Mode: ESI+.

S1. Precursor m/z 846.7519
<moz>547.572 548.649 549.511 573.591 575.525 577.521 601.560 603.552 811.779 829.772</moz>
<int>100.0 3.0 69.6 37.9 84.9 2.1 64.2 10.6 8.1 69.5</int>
Best ion formula, uncertain: C53H100NO6+. A better scan would help confirm this. Elutes at 27.2 min.

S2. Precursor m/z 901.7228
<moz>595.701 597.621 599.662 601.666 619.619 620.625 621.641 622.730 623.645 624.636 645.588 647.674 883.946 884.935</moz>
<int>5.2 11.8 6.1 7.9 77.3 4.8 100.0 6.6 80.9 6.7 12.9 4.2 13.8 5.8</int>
Composition C57H98NaO6+; not identified further. Likely class: Glycerolipids. A better scan would help confirm this. Estimated probability 0.96. Elutes at 27.1 min.
Peak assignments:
  619.619: C45H79+
  601.666: C43H85+

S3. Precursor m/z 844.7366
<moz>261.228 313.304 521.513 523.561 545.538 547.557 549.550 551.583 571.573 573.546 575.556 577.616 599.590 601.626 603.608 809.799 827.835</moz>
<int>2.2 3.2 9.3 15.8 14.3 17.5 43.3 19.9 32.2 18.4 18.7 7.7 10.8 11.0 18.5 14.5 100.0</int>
Best ion formula, uncertain: C53H98NO6+. Elutes at 27.1 min.

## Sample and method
Acquired on: LTQ Velos ETD
Study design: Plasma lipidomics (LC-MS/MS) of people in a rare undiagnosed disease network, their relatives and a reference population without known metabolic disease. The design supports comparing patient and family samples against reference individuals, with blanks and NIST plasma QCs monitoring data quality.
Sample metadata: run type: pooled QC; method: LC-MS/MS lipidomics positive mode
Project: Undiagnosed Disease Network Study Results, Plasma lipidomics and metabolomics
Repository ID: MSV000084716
